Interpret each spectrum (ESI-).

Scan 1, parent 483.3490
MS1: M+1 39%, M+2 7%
[185.0613:100.0] = C12H9O2-;
[186.0658:5.2]
Ion C31H47O4-, likely [M-H]- of C31H48O4; structure open. This scan alone may not settle the call. Confidence 0.79. Retention 11.2 min.

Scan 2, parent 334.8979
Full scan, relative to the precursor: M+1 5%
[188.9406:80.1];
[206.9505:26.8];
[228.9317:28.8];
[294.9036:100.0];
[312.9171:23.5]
Reads as inorganic or metal-containing ion. Confidence 0.80. Retention 12.0 min.

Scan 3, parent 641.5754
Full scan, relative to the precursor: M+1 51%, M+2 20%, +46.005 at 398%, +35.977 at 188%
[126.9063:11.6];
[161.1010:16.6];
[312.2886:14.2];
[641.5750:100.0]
Tentative composition C39H77O6-. This scan alone may not settle the call. Retention 10.9 min.

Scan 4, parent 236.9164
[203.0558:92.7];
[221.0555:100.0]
Reads as inorganic or metal-containing ion. This scan alone may not settle the call. Confidence 0.78. Retention 11.6 min.

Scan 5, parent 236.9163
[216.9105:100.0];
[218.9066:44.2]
Reads as inorganic or metal-containing ion. This scan alone may not settle the call. Confidence 0.78. Retention 11.6 min.

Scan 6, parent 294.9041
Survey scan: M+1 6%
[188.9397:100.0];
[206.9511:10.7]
Reads as inorganic or metal-containing ion. This scan alone may not settle the call. Confidence 0.78. Retention 12.0 min.

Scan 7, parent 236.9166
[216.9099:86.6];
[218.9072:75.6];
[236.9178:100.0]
Reads as inorganic or metal-containing ion. This scan alone may not settle the call. Confidence 0.78. Retention 11.6 min.

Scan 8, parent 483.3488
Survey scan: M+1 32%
[185.0611:100.0] = C12H9O2-;
[186.0648:13.2];
[187.0729:2.0]
Composition C31H47O4-; not identified further. This scan alone may not settle the call. Confidence 0.96. Retention 11.3 min.

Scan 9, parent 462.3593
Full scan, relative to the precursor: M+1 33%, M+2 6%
[112.0406:98.2] = C5H6NO2-;
[113.0443:3.2];
[124.0401:9.9] = C6H6NO2-;
[140.0721:5.1] = C7H10NO2-;
[166.0509:72.9] = C8H8NO3-;
[167.0478:4.3];
[167.0579:6.7];
[175.0747:3.5];
[184.0618:100.0] = C8H10NO4-;
[185.0656:6.2];
[330.2791:2.5];
[462.3597:88.6] = C28H48NO4- precursor
Tentative composition C28H48NO4-. Confidence 0.57. Retention 11.0 min.

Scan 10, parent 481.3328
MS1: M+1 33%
[185.0613:100.0] = C12H9O2-;
[186.0638:10.6];
[213.0575:2.2];
[481.3323:2.9] = C31H45O4- precursor
Ion C31H45O4-, likely [M-H]- of C31H46O4; structure open. Confidence 0.79. Retention 11.3 min.

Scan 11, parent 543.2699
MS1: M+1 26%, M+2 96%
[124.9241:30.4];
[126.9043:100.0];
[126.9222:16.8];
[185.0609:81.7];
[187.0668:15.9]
Formula candidates: C28H48BrO5-, score 0.09. Retention 11.2 min.

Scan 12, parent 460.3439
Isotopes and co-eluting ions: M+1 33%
[123.0313:4.0];
[138.0560:100.0] = C7H8NO2-;
[139.0596:11.3];
[151.0763:11.5] = C9H11O2-;
[163.0736:5.4];
[164.0370:17.2];
[165.0381:3.9];
[193.0869:10.8] = C11H13O3-;
[460.3424:34.8] = C28H46NO4- precursor
Tentative composition C28H46NO4-. Confidence 0.54. Retention 11.3 min.
Possible structures for C28H47NO4 [M-H]- (probability): CC(=CCOC(=O)CCC1=C(C)C(O)=NC1=O)CCCC(C)CCCC(C)CCCC(C)C 0.45 | other 0.55

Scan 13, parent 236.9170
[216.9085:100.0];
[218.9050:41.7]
Reads as inorganic or metal-containing ion. This scan alone may not settle the call. Confidence 0.76. Retention 11.7 min.

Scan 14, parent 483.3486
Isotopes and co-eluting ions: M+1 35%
[185.0611:100.0] = C12H9O2-;
[186.0647:6.1]
Ion C31H47O4-, likely [M-H]- of C31H48O4; structure open. This scan alone may not settle the call. Confidence 0.74. Retention 11.2 min.

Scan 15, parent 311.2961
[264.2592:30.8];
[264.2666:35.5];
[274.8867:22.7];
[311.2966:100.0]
Composition C20H39O2-; not identified further. Retention 11.1 min.

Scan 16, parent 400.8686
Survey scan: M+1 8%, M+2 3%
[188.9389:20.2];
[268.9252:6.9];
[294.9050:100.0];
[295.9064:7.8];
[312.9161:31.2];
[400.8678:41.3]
Reads as inorganic or metal-containing ion. Confidence 0.80. Retention 12.1 min.

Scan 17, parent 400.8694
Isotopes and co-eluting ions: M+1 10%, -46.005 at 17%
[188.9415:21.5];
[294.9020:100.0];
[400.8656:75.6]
Reads as inorganic or metal-containing ion. This scan alone may not settle the call. Confidence 0.78. Retention 11.9 min.

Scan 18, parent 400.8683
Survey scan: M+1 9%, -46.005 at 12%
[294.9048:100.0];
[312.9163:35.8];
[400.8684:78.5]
Reads as inorganic or metal-containing ion. This scan alone may not settle the call. Confidence 0.78. Retention 11.9 min.

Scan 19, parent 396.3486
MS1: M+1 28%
[126.9076:23.9];
[336.3284:100.0] = C22H42NO-
Composition C24H46NO3-; not identified further. Confidence 1.00. Retention 10.9 min.

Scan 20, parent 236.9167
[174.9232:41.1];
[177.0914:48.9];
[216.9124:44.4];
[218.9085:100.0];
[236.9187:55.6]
Reads as inorganic or metal-containing ion. This scan alone may not settle the call. Confidence 0.78. Retention 11.6 min.

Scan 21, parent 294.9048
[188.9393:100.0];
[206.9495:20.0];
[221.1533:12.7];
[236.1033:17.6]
Reads as inorganic or metal-containing ion. This scan alone may not settle the call. Confidence 0.78. Retention 11.9 min.

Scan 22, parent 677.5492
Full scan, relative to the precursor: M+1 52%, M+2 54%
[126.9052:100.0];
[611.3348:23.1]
Reads as inorganic or metal-containing ion. Confidence 0.80. Retention 10.9 min.

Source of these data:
Species: Asparagopsis taxiformis
MS platform: Bruker timsTOF
Study design: Seasonal survey of the red alga Asparagopsis taxiformis at Mediterranean sites, linking metabolite profiles to season and seawater temperature. Extracts of gametophytes were separated into crude and vacuum liquid chromatography fractions and profiled by LC-MS/MS.
Sampling year: 2023
Material: gametophyte thalli
Time: Summer
This injection: temp: 28; month: 6
Data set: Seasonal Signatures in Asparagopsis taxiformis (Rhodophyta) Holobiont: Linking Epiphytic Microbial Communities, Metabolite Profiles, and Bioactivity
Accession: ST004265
